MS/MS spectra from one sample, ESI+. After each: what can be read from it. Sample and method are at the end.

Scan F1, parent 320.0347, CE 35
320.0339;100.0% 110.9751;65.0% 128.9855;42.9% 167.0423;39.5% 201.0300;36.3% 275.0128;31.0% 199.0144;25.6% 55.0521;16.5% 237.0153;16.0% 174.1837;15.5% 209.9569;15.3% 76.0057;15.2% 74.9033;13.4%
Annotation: [M+Na]+ of C8H15N3O5S2; probably Cystinylglycine, NC(CSSCC(N)C(=O)NCC(=O)O)C(=O)O or a near isomer. Another ion of the same compound would help confirm this. Estimated probability 0.77. Observed at 570 s.
Assigned peaks: 320.0339 precursor; 275.0128 C7H12N2NaO4S2+; 201.0300 C5H10N2NaO3S+; 199.0144 C5H8N2NaO3S+; 167.0423 C5H8N2NaO3+; 128.9855 CH5O5S+; 110.9751 CH3O4S+; 76.0057 C4N2+•

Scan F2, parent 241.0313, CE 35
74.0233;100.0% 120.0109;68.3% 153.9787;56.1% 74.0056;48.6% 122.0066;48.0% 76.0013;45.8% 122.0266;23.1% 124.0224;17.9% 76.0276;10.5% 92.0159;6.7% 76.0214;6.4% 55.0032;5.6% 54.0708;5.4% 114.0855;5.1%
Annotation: Likely Cystine, NC(CSSCC(N)C(=O)O)C(=O)O (C6H12N2O4S2, [M+H]+). Class: Carboxylic acids and derivatives. Estimated probability 0.88. Observed at 572 s.
Ranked candidates for C6H12N2O4S2 [M+H]+: Cystine, NC(CSSCC(N)C(=O)O)C(=O)O: 0.88; not listed: 0.12
Assigned peaks: 122.0266 C3H8NO2S+; 120.0109 C3H6NO2S+; 92.0159 C2H6NOS+; 76.0214 C2H6NS+; 74.0233 C2H4NO2+; 74.0056 C2H4NS+

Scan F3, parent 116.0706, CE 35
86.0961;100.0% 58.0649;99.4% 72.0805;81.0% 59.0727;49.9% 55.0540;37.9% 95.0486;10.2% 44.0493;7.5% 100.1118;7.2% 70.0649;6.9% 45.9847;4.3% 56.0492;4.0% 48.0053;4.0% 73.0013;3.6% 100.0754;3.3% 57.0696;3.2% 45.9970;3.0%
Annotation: The ion is C5H10NO2+. May be an in-source fragment. Estimated probability 0.99. Observed at 569 s.
Assigned peaks: 72.0805 C4H10N+; 70.0649 C4H8N+; 58.0649 C3H8N+; 56.0492 C3H6N+; 55.0540 C4H7+; 44.0493 C2H6N+

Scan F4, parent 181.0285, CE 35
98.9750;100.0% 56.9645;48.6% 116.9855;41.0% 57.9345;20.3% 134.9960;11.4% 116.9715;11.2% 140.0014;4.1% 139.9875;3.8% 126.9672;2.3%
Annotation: Likely inorganic or metal-containing ion. Estimated probability 0.80. Observed at 572 s.

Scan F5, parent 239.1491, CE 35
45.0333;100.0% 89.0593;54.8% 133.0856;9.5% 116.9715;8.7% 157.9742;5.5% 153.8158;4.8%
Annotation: [M+H]+ of C10H22O6; probably pentaethylene glycol, OCCOCCOCCOCCOCCO or a near isomer. Estimated probability 0.80. Observed at 571 s.
Ranked candidates for C10H22O6 [M+H]+: pentaethylene glycol, OCCOCCOCCOCCOCCO: 0.49; not listed: 0.51
Assigned peaks: 133.0856 C6H13O3+; 89.0593 C4H9O2+; 45.0333 C2H5O+

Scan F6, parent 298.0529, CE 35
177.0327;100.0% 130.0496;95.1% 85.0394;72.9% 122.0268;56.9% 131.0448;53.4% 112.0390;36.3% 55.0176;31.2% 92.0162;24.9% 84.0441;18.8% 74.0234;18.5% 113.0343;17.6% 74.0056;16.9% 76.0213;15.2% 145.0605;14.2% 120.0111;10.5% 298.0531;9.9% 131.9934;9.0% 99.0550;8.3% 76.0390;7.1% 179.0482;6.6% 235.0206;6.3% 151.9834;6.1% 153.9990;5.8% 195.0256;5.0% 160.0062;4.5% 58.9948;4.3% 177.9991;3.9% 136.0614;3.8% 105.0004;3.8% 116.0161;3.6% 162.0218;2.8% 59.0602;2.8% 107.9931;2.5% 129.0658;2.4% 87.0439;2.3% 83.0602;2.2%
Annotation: [M+H]+ of C8H15N3O5S2; probably Cystinylglycine, NC(CSSCC(N)C(=O)NCC(=O)O)C(=O)O or a near isomer. Estimated probability 0.83. Observed at 570 s.
Ranked candidates for C8H15N3O5S2 [M+H]+: Cystinylglycine, NC(CSSCC(N)C(=O)NCC(=O)O)C(=O)O: 0.83; NCC(=O)NC(CSSCC(N)C(=O)O)C(=O)O: 0.04; not listed: 0.13
Assigned peaks: 298.0531 precursor; 235.0206 C7H11N2O3S2+; 195.0256 C5H11N2O2S2+; 179.0482 C5H11N2O3S+; 177.0327 C5H9N2O3S+; 160.0062 C5H6NO3S+; 153.9990 C3H8NO2S2+; 151.9834 C3H6NO2S2+; 145.0605 C5H9N2O3+; 131.9934 C4H6NS2+; 131.0448 C4H7N2O3+; 130.0496 C5H8NO3+; 122.0268 C3H8NO2S+; 120.0111 C3H6NO2S+; 113.0343 C4H5N2O2+; 112.0390 C5H6NO2+; 99.0550 C4H7N2O+; 92.0162 C2H6NOS+; 85.0394 C3H5N2O+; 84.0441 C4H6NO+; 76.0390 C2H6NO2+; 76.0213 C2H6NS+; 74.0234 C2H4NO2+; 74.0056 C2H4NS+; 58.9948 C2H3S+; 55.0176 C3H3O+

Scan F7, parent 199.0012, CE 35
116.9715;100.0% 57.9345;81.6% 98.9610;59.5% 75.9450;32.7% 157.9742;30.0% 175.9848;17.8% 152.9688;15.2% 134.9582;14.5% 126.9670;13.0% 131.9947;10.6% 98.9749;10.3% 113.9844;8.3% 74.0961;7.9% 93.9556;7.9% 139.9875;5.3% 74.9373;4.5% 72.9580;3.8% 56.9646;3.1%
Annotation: Likely inorganic or metal-containing ion. Estimated probability 0.80. Observed at 572 s.

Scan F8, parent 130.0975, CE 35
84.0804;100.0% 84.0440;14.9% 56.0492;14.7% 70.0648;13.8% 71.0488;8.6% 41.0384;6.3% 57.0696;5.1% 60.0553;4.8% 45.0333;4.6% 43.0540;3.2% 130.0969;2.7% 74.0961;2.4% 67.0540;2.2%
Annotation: The ion is C5H12N3O+. May be an in-source fragment. The spectrum may be mixed. Observed at 571 s.

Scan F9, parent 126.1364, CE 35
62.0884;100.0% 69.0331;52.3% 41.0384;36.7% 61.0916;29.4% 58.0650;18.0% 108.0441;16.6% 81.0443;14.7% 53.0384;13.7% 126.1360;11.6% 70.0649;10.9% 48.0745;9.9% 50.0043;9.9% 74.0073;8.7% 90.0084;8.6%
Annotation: Unassigned. Observed at 572 s.

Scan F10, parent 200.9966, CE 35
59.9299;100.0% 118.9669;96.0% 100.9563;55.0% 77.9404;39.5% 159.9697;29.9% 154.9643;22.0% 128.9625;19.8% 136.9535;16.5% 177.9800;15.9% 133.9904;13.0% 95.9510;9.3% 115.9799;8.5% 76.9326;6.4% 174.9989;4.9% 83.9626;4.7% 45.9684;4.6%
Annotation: Likely inorganic or metal-containing ion. Estimated probability 0.80. Observed at 573 s.

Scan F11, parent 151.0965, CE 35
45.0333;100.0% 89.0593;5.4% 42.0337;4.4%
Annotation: Likely Triethylene glycol, OCCOCCOCCO (C6H14O4, [M+H]+). Estimated probability 0.77. Observed at 568 s.
Ranked candidates for C6H14O4 [M+H]+: Triethylene glycol, OCCOCCOCCO: 0.77; not listed: 0.23
Assigned peaks: 89.0593 C4H9O2+; 45.0333 C2H5O+

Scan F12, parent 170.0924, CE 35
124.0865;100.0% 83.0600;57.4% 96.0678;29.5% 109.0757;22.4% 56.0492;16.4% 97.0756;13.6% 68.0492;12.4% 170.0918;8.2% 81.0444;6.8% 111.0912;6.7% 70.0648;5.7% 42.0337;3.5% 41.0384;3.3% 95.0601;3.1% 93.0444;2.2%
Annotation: Likely 1-Methyl-L-histidine, Cn1cnc(CC(N)C(=O)O)c1 (C7H11N3O2, [M+H]+). Estimated probability 0.88. Observed at 573 s.
Ranked candidates for C7H11N3O2 [M+H]+: 1-Methyl-L-histidine, Cn1cnc(CC(N)C(=O)O)c1: 0.88; not listed: 0.12
Assigned peaks: 170.0918 precursor; 124.0865 C6H10N3+; 111.0912 C6H11N2+; 109.0757 C6H9N2+; 97.0756 C5H9N2+; 83.0600 C4H7N2+; 81.0444 C4H5N2+; 70.0648 C4H8N+; 68.0492 C4H6N+; 56.0492 C3H6N+

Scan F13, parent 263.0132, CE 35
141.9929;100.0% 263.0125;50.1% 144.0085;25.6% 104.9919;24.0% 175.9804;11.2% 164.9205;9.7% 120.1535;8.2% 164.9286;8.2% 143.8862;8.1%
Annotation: Likely Cystine, NC(CSSCC(N)C(=O)O)C(=O)O (C6H12N2O4S2, [M+Na]+). Estimated probability 0.88. Observed at 570 s.
Ranked candidates for C6H12N2O4S2 [M+Na]+: Cystine, NC(CSSCC(N)C(=O)O)C(=O)O: 0.88; not listed: 0.12
Assigned peaks: 263.0125 precursor; 175.9804 C3H7NNaO2S2+; 164.9286 CH2NaO4S2+; 144.0085 C3H7NNaO2S+; 141.9929 C3H5NNaO2S+

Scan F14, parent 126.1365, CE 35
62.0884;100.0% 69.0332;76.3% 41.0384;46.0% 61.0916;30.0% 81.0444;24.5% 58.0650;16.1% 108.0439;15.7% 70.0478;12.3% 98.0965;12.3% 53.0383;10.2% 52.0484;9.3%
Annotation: No annotation. Observed at 568 s.

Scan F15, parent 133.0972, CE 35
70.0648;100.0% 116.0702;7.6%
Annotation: Likely Ornithine, NCCCC(N)C(=O)O (C5H12N2O2, [M+H]+). Estimated probability 0.83. Observed at 570 s.
Ranked candidates for C5H12N2O2 [M+H]+: Ornithine, NCCCC(N)C(=O)O: 0.83; not listed: 0.17
Assigned peaks: 116.0702 C5H10NO2+; 70.0648 C4H8N+

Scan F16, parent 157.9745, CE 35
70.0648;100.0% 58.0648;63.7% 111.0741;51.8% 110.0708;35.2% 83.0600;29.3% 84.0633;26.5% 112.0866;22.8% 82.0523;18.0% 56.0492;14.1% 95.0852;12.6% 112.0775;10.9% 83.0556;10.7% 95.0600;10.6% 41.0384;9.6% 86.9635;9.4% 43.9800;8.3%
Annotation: No confident match or formula. Observed at 568 s.

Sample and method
Sample origin: Homo sapiens
MS platform: Thermo Orbitrap Fusion Lumos Tribrid
Sample: clinical group: leukemia, long-term responder to CD19 CAR T therapy; material: bone marrow serum; method: HILIC positive; treatment: CD19 CAR T cell therapy; time: day 28 after CAR T infusion; sample source: Bone marrow serum
Dataset: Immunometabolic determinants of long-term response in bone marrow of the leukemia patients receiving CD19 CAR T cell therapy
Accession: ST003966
